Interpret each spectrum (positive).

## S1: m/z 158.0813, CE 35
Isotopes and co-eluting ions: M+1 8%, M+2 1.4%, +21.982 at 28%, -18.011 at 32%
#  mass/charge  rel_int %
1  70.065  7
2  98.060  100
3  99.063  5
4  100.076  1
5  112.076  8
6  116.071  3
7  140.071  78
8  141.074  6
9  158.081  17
Composition C7H12NO3+; not identified further. A better scan would help confirm this. (p = 0.98). Observed at 196 s.
Assigned peaks: m/z 70.065 C4H8N+ (C3H4O3 lost); m/z 98.060 C5H8NO+ (C2H4O2 lost); m/z 112.076 C6H10NO+ (CH2O2 lost); m/z 140.071 C7H10NO2+ (H2O lost); m/z 158.081 C7H12NO3+ (precursor)

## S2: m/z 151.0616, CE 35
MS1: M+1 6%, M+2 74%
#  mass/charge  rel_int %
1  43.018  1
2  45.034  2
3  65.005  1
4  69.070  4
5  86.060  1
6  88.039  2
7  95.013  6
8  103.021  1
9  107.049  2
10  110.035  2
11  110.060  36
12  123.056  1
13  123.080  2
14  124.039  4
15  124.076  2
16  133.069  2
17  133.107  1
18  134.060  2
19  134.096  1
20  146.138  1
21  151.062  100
Ion formula probably C6H7N4O+. Observed at 196 s.

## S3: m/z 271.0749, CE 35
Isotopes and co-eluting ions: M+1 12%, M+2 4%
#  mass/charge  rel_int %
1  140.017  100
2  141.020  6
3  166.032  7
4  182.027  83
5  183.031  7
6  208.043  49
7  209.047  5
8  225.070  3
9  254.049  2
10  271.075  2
[M+H]+ of C11H14N2O4S, probably 3-(Cystein-S-yl)paracetamol, CC(=O)Nc1ccc(O)c(SCC(N)C(=O)O)c1. Class: Carboxylic acids and derivatives. (p = 0.76). Observed at 196 s.
Assigned peaks: m/z 140.017 C6H6NOS+ (C5H9NO3 lost); m/z 166.032 C8H8NOS+ (C3H7NO3 lost); m/z 182.027 C8H8NO2S+ (C3H7NO2 lost); m/z 208.043 C10H10NO2S+ (CH5NO2 lost); m/z 271.075 C11H15N2O4S+ (precursor)
Chance of each structure for C11H14N2O4S [M+H]+: 3-(Cystein-S-yl)paracetamol, CC(=O)Nc1ccc(O)c(SCC(N)C(=O)O)c1 76%; not listed 24%

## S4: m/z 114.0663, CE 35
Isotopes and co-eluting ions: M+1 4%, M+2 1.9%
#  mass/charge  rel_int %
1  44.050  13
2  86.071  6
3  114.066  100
[M+H]+ of C4H7N3O, probably Creatinine, CN1CC(=O)NC1=N. (p = 0.85). Observed at 196 s.
Assigned peaks: m/z 44.050 C2H6N+ (C2H2N2O lost); m/z 86.071 C3H8N3+ (CO lost); m/z 114.066 C4H8N3O+ (precursor)
Chance of each structure for C4H7N3O [M+H]+: Creatinine, CN1CC(=O)NC1=N 85%; not listed 15%

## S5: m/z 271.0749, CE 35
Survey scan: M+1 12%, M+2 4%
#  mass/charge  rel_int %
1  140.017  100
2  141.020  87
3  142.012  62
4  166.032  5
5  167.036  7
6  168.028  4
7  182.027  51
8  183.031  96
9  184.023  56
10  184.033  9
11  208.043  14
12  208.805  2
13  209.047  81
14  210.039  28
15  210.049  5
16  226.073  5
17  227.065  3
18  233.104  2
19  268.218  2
[M+H]+ of C11H14N2O4S, probably 3-(Cystein-S-yl)paracetamol, CC(=O)Nc1ccc(O)c(SCC(N)C(=O)O)c1. Observed at 196 s.

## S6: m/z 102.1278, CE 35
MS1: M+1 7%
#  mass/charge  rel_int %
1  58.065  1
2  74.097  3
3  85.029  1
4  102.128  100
Ion C6H16N+, likely [M+H]+ of C6H15N; structure open. Class: Organonitrogen compounds. (p = 0.78). Observed at 197 s.
Assigned peaks: m/z 58.065 C3H8N+ (C3H8 lost); m/z 74.097 C4H12N+ (C2H4 lost); m/z 102.128 C6H16N+ (precursor)
Chance of each structure for C6H15N [M+H]+: Triethylamine, CCN(CC)CC 49%; hexylamine, CCCCCCN 16%; not listed 35%

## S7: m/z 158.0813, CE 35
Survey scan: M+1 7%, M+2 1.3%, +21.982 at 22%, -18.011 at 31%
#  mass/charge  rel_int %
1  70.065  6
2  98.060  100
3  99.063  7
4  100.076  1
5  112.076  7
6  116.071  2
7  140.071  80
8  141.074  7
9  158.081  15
Composition C7H12NO3+; not identified further. A better scan would help confirm this. (p = 0.98). Observed at 197 s.
Assigned peaks: m/z 70.065 C4H8N+ (C3H4O3 lost); m/z 98.060 C5H8NO+ (C2H4O2 lost); m/z 112.076 C6H10NO+ (CH2O2 lost); m/z 140.071 C7H10NO2+ (H2O lost); m/z 158.081 C7H12NO3+ (precursor)

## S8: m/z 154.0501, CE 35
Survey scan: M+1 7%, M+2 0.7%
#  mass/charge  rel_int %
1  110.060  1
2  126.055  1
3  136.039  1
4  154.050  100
Ion C7H8NO3+, likely [M+H]+ of C7H7NO3; structure open. (p = 0.78). Observed at 197 s.
Assigned peaks: m/z 110.060 C6H8NO+ (CO2 lost); m/z 126.055 C6H8NO2+ (CO lost); m/z 136.039 C7H6NO2+ (H2O lost); m/z 154.050 C7H8NO3+ (precursor)
Chance of each structure for C7H7NO3 [M+H]+: 3-amino-5-hydroxybenzoic acid, Nc1cc(O)cc(C(=O)O)c1 36%; 6-hydroxy-7,7a-dihydro-3H-1,3-benzoxazol-2-one, O=C1NC2=CC=C(O)CC2O1 6%; 5-hydroxy-6-methylpyridine-3-carboxylic acid, Cc1ncc(C(=O)O)cc1O 5%; not listed 53%

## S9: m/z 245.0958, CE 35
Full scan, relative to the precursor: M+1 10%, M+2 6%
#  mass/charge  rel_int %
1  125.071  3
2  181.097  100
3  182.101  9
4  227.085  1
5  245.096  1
[M+H]+ of C10H16N2O3S; a weak lead is Cyclo(L-Pro-OMet), C[S+]([O-])CCC1NC(=O)C2CCCN2C1=O or something close to it. Class: Carboxylic acids and derivatives. (p = 0.63). Observed at 197 s.
Assigned peaks: m/z 181.097 C9H13N2O2+ (CH4OS lost); m/z 245.096 C10H17N2O3S+ (precursor)
Chance of each structure for C10H16N2O3S [M+H]+: Cyclo(L-Pro-OMet), C[S+]([O-])CCC1NC(=O)C2CCCN2C1=O 63%; not listed 37%

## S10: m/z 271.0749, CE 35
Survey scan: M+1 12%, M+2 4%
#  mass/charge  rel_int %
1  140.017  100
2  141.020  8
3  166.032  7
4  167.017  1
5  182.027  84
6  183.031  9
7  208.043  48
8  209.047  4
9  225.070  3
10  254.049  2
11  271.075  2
[M+H]+ of C11H14N2O4S, probably 3-(Cystein-S-yl)paracetamol, CC(=O)Nc1ccc(O)c(SCC(N)C(=O)O)c1. Class: Carboxylic acids and derivatives. (p = 0.76). Observed at 197 s.
Assigned peaks: m/z 140.017 C6H6NOS+ (C5H9NO3 lost); m/z 166.032 C8H8NOS+ (C3H7NO3 lost); m/z 182.027 C8H8NO2S+ (C3H7NO2 lost); m/z 208.043 C10H10NO2S+ (CH5NO2 lost); m/z 271.075 C11H15N2O4S+ (precursor)
Chance of each structure for C11H14N2O4S [M+H]+: 3-(Cystein-S-yl)paracetamol, CC(=O)Nc1ccc(O)c(SCC(N)C(=O)O)c1 76%; not listed 24%

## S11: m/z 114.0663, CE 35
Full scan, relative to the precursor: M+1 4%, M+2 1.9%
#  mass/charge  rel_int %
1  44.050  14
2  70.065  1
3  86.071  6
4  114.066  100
Ion C4H8N3O+, likely [M+H]+ of C4H7N3O; structure open. (p = 0.82). Observed at 197 s.
Assigned peaks: m/z 44.050 C2H6N+ (C2H2N2O lost); m/z 86.071 C3H8N3+ (CO lost); m/z 114.066 C4H8N3O+ (precursor)
Chance of each structure for C4H7N3O [M+H]+: Creatinine, CN1CC(=O)NC1=N 30%; not listed 70%

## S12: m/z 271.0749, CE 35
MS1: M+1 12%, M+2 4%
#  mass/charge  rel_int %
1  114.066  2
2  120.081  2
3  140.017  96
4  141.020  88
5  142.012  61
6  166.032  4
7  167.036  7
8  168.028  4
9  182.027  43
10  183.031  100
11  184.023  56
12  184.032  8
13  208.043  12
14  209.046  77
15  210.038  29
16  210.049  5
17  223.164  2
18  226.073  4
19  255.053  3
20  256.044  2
Composition C11H15N2O4S+; not identified further. Observed at 197 s.

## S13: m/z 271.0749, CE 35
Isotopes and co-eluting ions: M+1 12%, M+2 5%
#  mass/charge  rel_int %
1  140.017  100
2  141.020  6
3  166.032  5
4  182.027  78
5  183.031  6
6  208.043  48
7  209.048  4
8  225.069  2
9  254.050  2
[M+H]+ of C11H14N2O4S, probably 3-(Cystein-S-yl)paracetamol, CC(=O)Nc1ccc(O)c(SCC(N)C(=O)O)c1. Class: Carboxylic acids and derivatives. (p = 0.76). Observed at 198 s.
Assigned peaks: m/z 140.017 C6H6NOS+ (C5H9NO3 lost); m/z 166.032 C8H8NOS+ (C3H7NO3 lost); m/z 182.027 C8H8NO2S+ (C3H7NO2 lost); m/z 208.043 C10H10NO2S+ (CH5NO2 lost)
Chance of each structure for C11H14N2O4S [M+H]+: 3-(Cystein-S-yl)paracetamol, CC(=O)Nc1ccc(O)c(SCC(N)C(=O)O)c1 76%; not listed 24%

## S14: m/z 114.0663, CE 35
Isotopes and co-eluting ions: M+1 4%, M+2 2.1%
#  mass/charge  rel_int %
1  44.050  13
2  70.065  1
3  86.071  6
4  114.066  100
Ion C4H8N3O+, likely [M+H]+ of C4H7N3O; structure open. (p = 0.81). Observed at 198 s.
Assigned peaks: m/z 44.050 C2H6N+ (C2H2N2O lost); m/z 86.071 C3H8N3+ (CO lost); m/z 114.066 C4H8N3O+ (precursor)
Chance of each structure for C4H7N3O [M+H]+: Creatinine, CN1CC(=O)NC1=N 30%; not listed 70%

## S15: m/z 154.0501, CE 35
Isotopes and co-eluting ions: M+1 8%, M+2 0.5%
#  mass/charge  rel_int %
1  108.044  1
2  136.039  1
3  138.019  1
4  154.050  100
Ion C7H8NO3+, likely [M+H]+ of C7H7NO3; structure open. (p = 0.75). Observed at 198 s.
Assigned peaks: m/z 108.044 C6H6NO+ (CH2O2 lost); m/z 136.039 C7H6NO2+ (H2O lost); m/z 138.019 C6H4NO3+ (CH4 lost); m/z 154.050 C7H8NO3+ (precursor)
Chance of each structure for C7H7NO3 [M+H]+: 5-Aminosalicylic acid, Nc1ccc(O)c(C(=O)O)c1 16%; 3-Hydroxyanthranilic acid, Nc1c(O)cccc1C(=O)O 9%; 3-amino-4-hydroxybenzoic acid, Nc1cc(C(=O)O)ccc1O 4%; not listed 71%

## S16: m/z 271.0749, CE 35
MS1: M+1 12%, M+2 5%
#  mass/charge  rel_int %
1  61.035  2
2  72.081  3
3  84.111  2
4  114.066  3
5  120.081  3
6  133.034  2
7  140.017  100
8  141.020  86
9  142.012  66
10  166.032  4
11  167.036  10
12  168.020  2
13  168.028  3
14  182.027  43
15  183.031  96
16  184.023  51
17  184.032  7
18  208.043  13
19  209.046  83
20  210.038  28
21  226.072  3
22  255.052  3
[M+H]+ of C11H14N2O4S, probably 3-(Cystein-S-yl)paracetamol, CC(=O)Nc1ccc(O)c(SCC(N)C(=O)O)c1. Observed at 199 s.

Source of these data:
Mass spectrometer: Thermo Orbitrap Exploris 480
Run details: run type: pooled QC; material: Urine; chromatography: Reversed phase; ACQUITY UPLC HSS C18 (100 x 2.1mm,1.8um); sample source: Solvent Mixture
Data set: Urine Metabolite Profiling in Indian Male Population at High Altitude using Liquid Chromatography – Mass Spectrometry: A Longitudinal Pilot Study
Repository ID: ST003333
